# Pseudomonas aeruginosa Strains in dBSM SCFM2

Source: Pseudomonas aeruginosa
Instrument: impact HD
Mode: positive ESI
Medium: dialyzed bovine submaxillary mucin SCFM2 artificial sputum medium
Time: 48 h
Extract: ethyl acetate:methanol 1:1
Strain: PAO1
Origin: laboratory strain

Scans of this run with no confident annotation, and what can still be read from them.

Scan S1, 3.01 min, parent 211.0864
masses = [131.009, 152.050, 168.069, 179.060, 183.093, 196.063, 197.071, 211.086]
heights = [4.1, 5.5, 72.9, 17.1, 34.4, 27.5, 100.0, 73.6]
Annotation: Tentatively Pyocyanin, C[n+]1c2ccccc2nc2c([O-])cccc21 (C13H10N2O, [M+H]+). Class: Diazanaphthalenes.
Candidates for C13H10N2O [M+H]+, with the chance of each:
  Pyocyanin, C[n+]1c2ccccc2nc2c([O-])cccc21 0.63
  something else 0.37
Peak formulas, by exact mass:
  211.086 C13H11N2O+ precursor
  197.071 C12H9N2O+
  196.063 C12H8N2O+•
  179.060 C12H7N2+
  168.069 C11H8N2+•
  152.050 C11H6N+

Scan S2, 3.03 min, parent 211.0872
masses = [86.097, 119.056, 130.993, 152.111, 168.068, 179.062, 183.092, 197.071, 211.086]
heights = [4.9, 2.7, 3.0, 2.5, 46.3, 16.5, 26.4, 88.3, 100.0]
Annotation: Tentatively Pyocyanin, C[n+]1c2ccccc2nc2c([O-])cccc21 (C13H10N2O, [M+H]+). Class: Diazanaphthalenes.
Candidates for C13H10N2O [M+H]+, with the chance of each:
  Pyocyanin, C[n+]1c2ccccc2nc2c([O-])cccc21 0.63
  something else 0.37
Peak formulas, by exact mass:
  211.086 C13H11N2O+ precursor
  197.071 C12H9N2O+
  183.092 C12H11N2+
  168.068 C11H8N2+•

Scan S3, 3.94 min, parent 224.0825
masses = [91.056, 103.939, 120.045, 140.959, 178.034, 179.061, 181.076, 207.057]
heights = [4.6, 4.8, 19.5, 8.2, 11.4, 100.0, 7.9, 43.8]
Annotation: Tentatively phenazine-1-carboxamide, NC(=O)c1cccc2nc3ccccc3nc12 (C13H9N3O, [M+H]+). This scan alone may not settle the call.
Candidates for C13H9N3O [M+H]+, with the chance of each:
  phenazine-1-carboxamide, NC(=O)c1cccc2nc3ccccc3nc12 0.69
  something else 0.31
Peak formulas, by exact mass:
  181.076 C12H9N2+
  179.061 C12H7N2+

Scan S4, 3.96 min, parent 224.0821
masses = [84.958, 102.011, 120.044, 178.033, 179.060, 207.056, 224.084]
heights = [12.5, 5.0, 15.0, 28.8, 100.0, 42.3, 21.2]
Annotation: Likely phenazine-1-carboxamide, NC(=O)c1cccc2nc3ccccc3nc12 (C13H9N3O, [M+H]+).
Candidates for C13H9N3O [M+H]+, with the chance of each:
  phenazine-1-carboxamide, NC(=O)c1cccc2nc3ccccc3nc12 0.86
  something else 0.14
Peak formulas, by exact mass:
  224.084 C13H10N3O+ precursor
  179.060 C12H7N2+
  120.044 C7H6NO+

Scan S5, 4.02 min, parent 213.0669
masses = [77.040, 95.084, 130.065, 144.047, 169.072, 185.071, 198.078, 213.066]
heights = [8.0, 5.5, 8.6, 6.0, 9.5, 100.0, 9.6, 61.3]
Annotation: Mass differences fit CO to 185.071. Low-mass fragments fit 130.065 C9H8N+. No formula scored well. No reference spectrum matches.

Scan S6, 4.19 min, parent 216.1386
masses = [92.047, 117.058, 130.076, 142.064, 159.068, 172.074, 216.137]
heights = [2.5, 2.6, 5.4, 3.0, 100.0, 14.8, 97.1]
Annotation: [M+H]+ of C14H17NO; a weak lead is Pseudane V, CCCCCc1cc(=O)c2ccccc2[nH]1 or something close to it.
Candidates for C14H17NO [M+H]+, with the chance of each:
  Pseudane V, CCCCCc1cc(=O)c2ccccc2[nH]1 0.50
  2-isopentylquinoline-4-one, CC(C)CCc1cc(=O)c2ccccc2[nH]1 0.08
  something else 0.42
Peak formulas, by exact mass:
  216.137 C14H18NO+ precursor
  159.068 C10H9NO+•

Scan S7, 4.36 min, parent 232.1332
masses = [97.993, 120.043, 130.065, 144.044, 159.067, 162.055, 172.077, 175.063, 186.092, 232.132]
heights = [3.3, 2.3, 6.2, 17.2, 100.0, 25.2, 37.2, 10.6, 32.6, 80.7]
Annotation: Tentatively 1-hydroxy-2-pentylquinolin-4-one, CCCCCc1cc(=O)c2ccccc2n1O (C14H17NO2, [M+H]+).
Candidates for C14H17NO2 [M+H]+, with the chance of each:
  1-hydroxy-2-pentylquinolin-4-one, CCCCCc1cc(=O)c2ccccc2n1O 0.58
  something else 0.42
Peak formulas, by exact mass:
  232.132 C14H18NO2+ precursor
  186.092 C12H12NO+
  175.063 C10H9NO2+•
  162.055 C9H8NO2+
  159.067 C10H9NO+•
  144.044 C9H6NO+
  130.065 C9H8N+

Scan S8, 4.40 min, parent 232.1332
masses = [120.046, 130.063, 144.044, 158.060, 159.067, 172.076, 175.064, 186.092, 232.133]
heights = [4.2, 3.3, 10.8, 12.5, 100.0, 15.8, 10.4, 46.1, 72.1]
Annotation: Tentatively 1-hydroxy-2-pentylquinolin-4-one, CCCCCc1cc(=O)c2ccccc2n1O (C14H17NO2, [M+H]+).
Candidates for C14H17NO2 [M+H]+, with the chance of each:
  1-hydroxy-2-pentylquinolin-4-one, CCCCCc1cc(=O)c2ccccc2n1O 0.57
  something else 0.43
Peak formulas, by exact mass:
  232.133 C14H18NO2+ precursor
  186.092 C12H12NO+
  175.064 C10H9NO2+•
  172.076 C11H10NO+
  159.067 C10H9NO+•
  158.060 C10H8NO+
  144.044 C9H6NO+

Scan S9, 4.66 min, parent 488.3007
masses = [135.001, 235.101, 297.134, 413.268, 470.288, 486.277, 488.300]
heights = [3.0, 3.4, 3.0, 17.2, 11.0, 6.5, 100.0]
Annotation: Tentative composition C28H42NO6+.
Peak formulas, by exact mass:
  488.300 C28H42NO6+ precursor
  470.288 C28H40NO5+
  413.268 C26H37O4+

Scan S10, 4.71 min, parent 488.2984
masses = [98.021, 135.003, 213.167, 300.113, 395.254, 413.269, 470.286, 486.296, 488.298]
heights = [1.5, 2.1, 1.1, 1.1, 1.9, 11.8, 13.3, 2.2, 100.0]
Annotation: [M+Na]+ of C26H43NO6; probably glycocholic acid, CC(CCC(=O)NCC(=O)O)C1CCC2C3C(O)CC4CC(O)CCC4(C)C3CC(O)C12C or a near isomer.
Candidates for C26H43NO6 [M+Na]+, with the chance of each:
  glycocholic acid, CC(CCC(=O)NCC(=O)O)C1CCC2C3C(O)CC4CC(O)CCC4(C)C3CC(O)C12C 0.36
  CC(CCC(=O)NCC(=O)O)C1CCC2C3CC(O)C4CC(O)CCC4(C)C3CC(O)C12C 0.11
  CC(CCC(=O)NCC(=O)O)C1CCC2C3(O)CCC4CC(O)CCC4(C)C3CC(O)C12C 0.05
  something else 0.48
Peak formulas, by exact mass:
  470.286 C26H41NNaO5+
  413.269 C26H37O4+
  395.254 C24H36NaO3+
  98.021 C2H5NNaO2+

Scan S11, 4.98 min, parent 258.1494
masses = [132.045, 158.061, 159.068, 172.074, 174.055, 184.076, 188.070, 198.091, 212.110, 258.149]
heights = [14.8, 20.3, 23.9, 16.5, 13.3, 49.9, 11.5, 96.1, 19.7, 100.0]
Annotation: Candidate ion formulas, none certain: C16H20NO2+, score 0.63. The first would be C16H19NO2 as [M+H]+. Assuming C16H20NO2+: assigned ions: 198.091 C13H12NO+, 188.070 C11H10NO2+, 184.076 C12H10NO+, 174.055 C10H8NO2+, 158.061 C10H8NO+. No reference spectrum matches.

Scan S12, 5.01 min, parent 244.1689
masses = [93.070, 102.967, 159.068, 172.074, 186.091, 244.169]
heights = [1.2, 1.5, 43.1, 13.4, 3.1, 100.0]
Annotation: C16H22NO+; most likely C16H21NO as [M+H]+. No structure assigned.
Candidates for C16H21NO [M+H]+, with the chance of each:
  HHQ, CCCCCCCc1cc(=O)c2ccccc2[nH]1 0.30
  2-(5-methylhexyl)-1H-quinolin-4-one, CC(C)CCCCc1cc(=O)c2ccccc2[nH]1 0.05
  something else 0.65
Peak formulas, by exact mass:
  244.169 C16H22NO+ precursor
  186.091 C12H12NO+
  159.068 C10H9NO+•

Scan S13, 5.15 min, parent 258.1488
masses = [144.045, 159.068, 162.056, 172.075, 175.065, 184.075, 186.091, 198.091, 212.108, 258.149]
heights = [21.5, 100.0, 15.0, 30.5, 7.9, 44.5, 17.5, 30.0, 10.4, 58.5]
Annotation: Candidate ion formulas, none certain: C16H20NO2+, score 0.95. The first would be C16H19NO2 as [M+H]+. Assuming C16H20NO2+: assigned ions: 198.091 C13H12NO+, 186.091 C12H12NO+, 184.075 C12H10NO+, 172.075 C11H10NO+. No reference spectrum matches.

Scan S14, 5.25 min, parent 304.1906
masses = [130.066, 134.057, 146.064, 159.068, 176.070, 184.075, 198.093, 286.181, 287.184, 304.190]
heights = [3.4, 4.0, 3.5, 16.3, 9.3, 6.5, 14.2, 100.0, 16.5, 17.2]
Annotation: Composition C18H26NO3+; not identified further. This scan alone may not settle the call.
Peak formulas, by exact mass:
  304.190 C18H26NO3+ precursor
  286.181 C18H24NO2+
  176.070 C10H10NO2+
  159.068 C10H9NO+•

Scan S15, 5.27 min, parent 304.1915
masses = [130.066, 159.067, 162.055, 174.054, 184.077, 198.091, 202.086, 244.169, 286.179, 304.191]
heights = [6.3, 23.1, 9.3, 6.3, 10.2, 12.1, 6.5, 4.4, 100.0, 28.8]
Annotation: Tentative composition C18H26NO3+.
Peak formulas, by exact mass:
  304.191 C18H26NO3+ precursor
  286.179 C18H24NO2+
  244.169 C16H22NO+
  202.086 C12H12NO2+
  174.054 C10H8NO2+
  162.055 C9H8NO2+
  159.067 C10H9NO+•
  130.066 C9H8N+

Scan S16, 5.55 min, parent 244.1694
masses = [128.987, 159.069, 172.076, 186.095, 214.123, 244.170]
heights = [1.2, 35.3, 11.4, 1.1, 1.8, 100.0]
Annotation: Composition C16H22NO+; not identified further. This scan alone may not settle the call.

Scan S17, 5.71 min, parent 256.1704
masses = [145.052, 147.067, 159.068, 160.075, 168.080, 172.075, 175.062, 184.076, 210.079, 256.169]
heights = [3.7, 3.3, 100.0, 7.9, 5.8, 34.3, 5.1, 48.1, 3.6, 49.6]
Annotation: Candidate ion formulas, none certain: C17H22NO+, score 0.65. The first would be C17H21NO as [M+H]+. Assuming C17H22NO+: assigned ions: 184.076 C12H10NO+, 172.075 C11H10NO+, 168.080 C12H10N+, 160.075 C10H10NO+. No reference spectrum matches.

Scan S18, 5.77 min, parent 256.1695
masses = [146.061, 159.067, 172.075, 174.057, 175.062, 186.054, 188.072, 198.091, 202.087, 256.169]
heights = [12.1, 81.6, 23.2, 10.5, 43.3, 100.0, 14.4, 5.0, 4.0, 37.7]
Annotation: Reads as calcium adduct ion (CaC13H28O2+).

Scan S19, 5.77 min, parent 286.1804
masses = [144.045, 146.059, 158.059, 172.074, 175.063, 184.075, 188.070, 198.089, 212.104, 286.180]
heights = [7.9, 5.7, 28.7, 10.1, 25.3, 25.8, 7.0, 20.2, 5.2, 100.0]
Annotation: Candidate ion formulas, none certain: C18H24NO2+, score 0.79. The first would be C18H23NO2 as [M+H]+. Assuming C18H24NO2+: main product ions: 188.070 C11H10NO2+, 184.075 C12H10NO+, 158.059 C10H8NO+, 146.059 C9H8NO+, 144.045 C9H6NO+. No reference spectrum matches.

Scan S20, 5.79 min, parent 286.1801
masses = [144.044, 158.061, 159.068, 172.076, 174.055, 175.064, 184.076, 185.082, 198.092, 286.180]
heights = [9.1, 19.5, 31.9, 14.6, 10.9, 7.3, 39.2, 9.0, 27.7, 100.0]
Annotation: No formula scored well. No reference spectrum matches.

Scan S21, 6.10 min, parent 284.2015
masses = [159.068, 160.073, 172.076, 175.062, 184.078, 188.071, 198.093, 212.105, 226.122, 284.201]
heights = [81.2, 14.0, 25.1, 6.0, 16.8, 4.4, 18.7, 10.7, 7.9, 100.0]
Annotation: C19H26NO+; most likely C19H25NO as [M+H]+. No structure assigned. This scan alone may not settle the call.
Peak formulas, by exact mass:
  284.201 C19H26NO+ precursor
  226.122 C15H16NO+
  172.076 C11H10NO+
  159.068 C10H9NO+•

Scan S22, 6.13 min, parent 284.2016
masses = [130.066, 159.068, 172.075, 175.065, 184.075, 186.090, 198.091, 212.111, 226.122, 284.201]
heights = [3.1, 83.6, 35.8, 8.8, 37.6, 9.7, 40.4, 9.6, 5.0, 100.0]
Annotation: Candidate ion formulas, none certain: C19H26NO+, score 0.68. The first would be C19H25NO as [M+H]+. Assuming C19H26NO+: main product ions: 226.122 C15H16NO+, 198.091 C13H12NO+, 186.090 C12H12NO+, 184.075 C12H10NO+, 172.075 C11H10NO+. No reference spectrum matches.

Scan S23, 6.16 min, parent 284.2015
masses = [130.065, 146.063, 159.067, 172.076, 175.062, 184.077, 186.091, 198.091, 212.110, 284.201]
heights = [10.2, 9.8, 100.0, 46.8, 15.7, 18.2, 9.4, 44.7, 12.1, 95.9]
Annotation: C19H26NO+; most likely C19H25NO as [M+H]+. No structure assigned.
Candidates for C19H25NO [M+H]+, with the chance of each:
  CCCCCCCCC=Cc1cc(=O)c2ccccc2[nH]1 (in silico) 0.15
  3-methyl-2-[(E)-non-1-enyl]-1H-quinolin-4-one, CCCCCCCC=Cc1[nH]c2ccccc2c(=O)c1C 0.03
  something else 0.82
Peak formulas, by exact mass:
  284.201 C19H26NO+ precursor
  198.091 C13H12NO+
  186.091 C12H12NO+
  172.076 C11H10NO+
  159.067 C10H9NO+•
  130.065 C9H8N+

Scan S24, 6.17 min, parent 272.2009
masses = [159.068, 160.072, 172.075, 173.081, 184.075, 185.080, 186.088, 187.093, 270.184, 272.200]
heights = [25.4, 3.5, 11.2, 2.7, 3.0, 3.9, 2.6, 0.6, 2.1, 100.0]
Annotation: Tentatively 2-Nonylquinolin-4(1h)-One, CCCCCCCCCc1cc(=O)c2ccccc2[nH]1 (C18H25NO, [M+H]+).
Candidates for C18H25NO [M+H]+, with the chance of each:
  2-Nonylquinolin-4(1h)-One, CCCCCCCCCc1cc(=O)c2ccccc2[nH]1 0.65
  3-methyl-2-octyl-1H-quinolin-4-one, CCCCCCCCc1[nH]c2ccccc2c(=O)c1C 0.04
  something else 0.31
Peak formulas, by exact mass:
  272.200 C18H26NO+ precursor
  172.075 C11H10NO+
  159.068 C10H9NO+•

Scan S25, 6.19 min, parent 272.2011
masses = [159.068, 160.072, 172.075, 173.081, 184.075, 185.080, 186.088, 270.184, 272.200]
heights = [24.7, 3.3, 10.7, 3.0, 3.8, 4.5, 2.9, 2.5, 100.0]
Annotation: Tentatively 2-Nonylquinolin-4(1h)-One, CCCCCCCCCc1cc(=O)c2ccccc2[nH]1 (C18H25NO, [M+H]+). Class: Quinolines and derivatives.
Candidates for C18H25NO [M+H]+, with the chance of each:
  2-Nonylquinolin-4(1h)-One, CCCCCCCCCc1cc(=O)c2ccccc2[nH]1 0.65
  3-methyl-2-octyl-1H-quinolin-4-one, CCCCCCCCc1[nH]c2ccccc2c(=O)c1C 0.04
  something else 0.31
Peak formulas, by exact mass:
  272.200 C18H26NO+ precursor
  172.075 C11H10NO+
  159.068 C10H9NO+•

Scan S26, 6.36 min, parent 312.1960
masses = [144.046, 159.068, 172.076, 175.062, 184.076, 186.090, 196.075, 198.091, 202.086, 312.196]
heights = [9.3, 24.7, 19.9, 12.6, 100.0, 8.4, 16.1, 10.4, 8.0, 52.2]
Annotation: Candidate ion formulas, none certain: C20H26NO2+, score 0.79. The first would be C20H25NO2 as [M+H]+. Assuming C20H26NO2+: fragments: 202.086 C12H12NO2+, 198.091 C13H12NO+, 196.075 C13H10NO+, 184.076 C12H10NO+, 172.076 C11H10NO+. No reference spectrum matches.

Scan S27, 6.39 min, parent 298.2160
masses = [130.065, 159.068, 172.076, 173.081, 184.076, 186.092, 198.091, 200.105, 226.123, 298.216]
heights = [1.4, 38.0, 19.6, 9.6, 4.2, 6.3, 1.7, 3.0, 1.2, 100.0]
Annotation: [M+H]+ of C20H27NO; a weak lead is CCCCCCCCC=CCc1cc(=O)c2ccccc2[nH]1 or something close to it. Class: Quinolines and derivatives.
Candidates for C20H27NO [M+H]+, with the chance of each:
  CCCCCCCCC=CCc1cc(=O)c2ccccc2[nH]1 0.52
  2-[(E)-dec-1-enyl]-1-methylquinolin-4-one, CCCCCCCCC=Cc1cc(=O)c2ccccc2n1C 0.06
  2-octyl-1-prop-1-enylquinolin-4-one, CC=Cn1c(CCCCCCCC)cc(=O)c2ccccc21 0.04
  something else 0.38
Peak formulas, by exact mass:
  298.216 C20H28NO+ precursor
  198.091 C13H12NO+
  186.092 C12H12NO+
  184.076 C12H10NO+
  172.076 C11H10NO+
  159.068 C10H9NO+•

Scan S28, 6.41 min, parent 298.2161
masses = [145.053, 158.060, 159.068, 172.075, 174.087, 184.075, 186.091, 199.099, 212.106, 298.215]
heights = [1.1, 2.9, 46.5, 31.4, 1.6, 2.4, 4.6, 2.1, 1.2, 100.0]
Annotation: [M+H]+ of C20H27NO; a weak lead is CCCCCCCCC=CCc1cc(=O)c2ccccc2[nH]1 or something close to it.
Candidates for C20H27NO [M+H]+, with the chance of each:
  CCCCCCCCC=CCc1cc(=O)c2ccccc2[nH]1 0.52
  2-[(E)-dec-1-enyl]-1-methylquinolin-4-one, CCCCCCCCC=Cc1cc(=O)c2ccccc2n1C 0.06
  2-octyl-1-prop-1-enylquinolin-4-one, CC=Cn1c(CCCCCCCC)cc(=O)c2ccccc21 0.04
  something else 0.38
Peak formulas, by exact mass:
  298.215 C20H28NO+ precursor
  186.091 C12H12NO+
  184.075 C12H10NO+
  172.075 C11H10NO+
  159.068 C10H9NO+•
  158.060 C10H8NO+

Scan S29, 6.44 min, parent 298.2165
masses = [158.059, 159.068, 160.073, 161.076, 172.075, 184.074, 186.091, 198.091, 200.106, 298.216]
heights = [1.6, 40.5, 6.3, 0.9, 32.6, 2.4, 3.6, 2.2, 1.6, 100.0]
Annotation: [M+H]+ of C20H27NO; a weak lead is CCCCCCCCC=CCc1cc(=O)c2ccccc2[nH]1 or something close to it.
Candidates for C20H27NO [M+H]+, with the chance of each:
  CCCCCCCCC=CCc1cc(=O)c2ccccc2[nH]1 0.52
  2-[(E)-dec-1-enyl]-1-methylquinolin-4-one, CCCCCCCCC=Cc1cc(=O)c2ccccc2n1C 0.06
  2-octyl-1-prop-1-enylquinolin-4-one, CC=Cn1c(CCCCCCCC)cc(=O)c2ccccc21 0.04
  something else 0.38
Peak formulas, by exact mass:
  298.216 C20H28NO+ precursor
  198.091 C13H12NO+
  186.091 C12H12NO+
  172.075 C11H10NO+
  159.068 C10H9NO+•
  158.059 C10H8NO+

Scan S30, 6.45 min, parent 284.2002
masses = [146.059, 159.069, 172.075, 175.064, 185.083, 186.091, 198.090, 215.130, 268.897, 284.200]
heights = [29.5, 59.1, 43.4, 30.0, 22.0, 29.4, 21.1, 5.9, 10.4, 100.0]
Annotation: C19H26NO+; most likely C19H25NO as [M+H]+. No structure assigned. This scan alone may not settle the call.
Candidates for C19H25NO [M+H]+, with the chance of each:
  CCCCCCCCC=Cc1cc(=O)c2ccccc2[nH]1 (in silico) 0.09
  3-methyl-1-[(E)-non-1-enyl]quinolin-4-one, CCCCCCCC=Cn1cc(C)c(=O)c2ccccc21 0.04
  something else 0.87
Peak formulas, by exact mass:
  284.200 C19H26NO+ precursor
  186.091 C12H12NO+
  185.083 C12H11NO+•
  172.075 C11H10NO+
  146.059 C9H8NO+

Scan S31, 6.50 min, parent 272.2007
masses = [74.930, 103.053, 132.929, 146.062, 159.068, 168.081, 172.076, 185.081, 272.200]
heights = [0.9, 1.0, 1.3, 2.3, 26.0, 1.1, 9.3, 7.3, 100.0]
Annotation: Tentatively 2-Nonylquinolin-4(1h)-One, CCCCCCCCCc1cc(=O)c2ccccc2[nH]1 (C18H25NO, [M+H]+).
Candidates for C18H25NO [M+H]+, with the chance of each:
  2-Nonylquinolin-4(1h)-One, CCCCCCCCCc1cc(=O)c2ccccc2[nH]1 0.60
  3-methyl-2-octyl-1H-quinolin-4-one, CCCCCCCCc1[nH]c2ccccc2c(=O)c1C 0.04
  something else 0.36
Peak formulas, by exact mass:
  272.200 C18H26NO+ precursor
  172.076 C11H10NO+
  159.068 C10H9NO+•

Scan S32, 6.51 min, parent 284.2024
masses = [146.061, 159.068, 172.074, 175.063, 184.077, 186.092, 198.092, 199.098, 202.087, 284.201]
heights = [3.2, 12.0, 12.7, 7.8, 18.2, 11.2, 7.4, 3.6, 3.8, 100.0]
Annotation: Reads as calcium adduct ion (CaC13H30N3O+). This scan alone may not settle the call.

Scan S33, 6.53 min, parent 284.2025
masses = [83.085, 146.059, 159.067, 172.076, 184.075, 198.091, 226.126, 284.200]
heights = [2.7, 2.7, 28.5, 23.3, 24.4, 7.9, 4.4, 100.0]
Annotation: Reads as calcium adduct ion (CaC13H30N3O+). This scan alone may not settle the call.

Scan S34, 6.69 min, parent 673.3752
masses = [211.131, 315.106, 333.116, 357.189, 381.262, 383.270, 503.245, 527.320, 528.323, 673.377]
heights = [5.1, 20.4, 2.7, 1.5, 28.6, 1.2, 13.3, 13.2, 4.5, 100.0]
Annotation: [M+Na]+ of C32H58O13; a weak lead is Rha-Rha-C10-C10, CCCCCCCC(CC(=O)O)OC(=O)CC(CCCCCCC)OC1OC(C)C(O)C(O)C1OC1OC(C)C(O)C(O)C1O or something close to it.
Candidates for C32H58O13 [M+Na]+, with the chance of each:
  Rha-Rha-C10-C10, CCCCCCCC(CC(=O)O)OC(=O)CC(CCCCCCC)OC1OC(C)C(O)C(O)C1OC1OC(C)C(O)C(O)C1O 0.66
  CCCCCCCC(CC(=O)O)OC(=O)CC(CCCCCCC)OC1OC(C)C(O)C(OC2OC(C)C(O)C(O)C2O)C1O 0.06
  CCCCCCCC(CC(=O)O)OC(=O)CC(CCCCCCC)OC1(OC2OC(C)C(O)C(O)C2O)COC(C)C(O)C1O 0.05
  CCCCCC(C)C(CC(=O)O)OC(=O)CC(OC1OC(C)C(O)C(O)C1OC1OC(C)C(O)C(O)C1O)C(C)CCCCC 0.04
  something else 0.19
Peak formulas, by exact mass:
  673.377 C32H58NaO13+ precursor
  503.245 C22H40NaO11+
  357.189 C18H29O7+
  315.106 C14H19O8+
  211.131 C10H20NaO3+
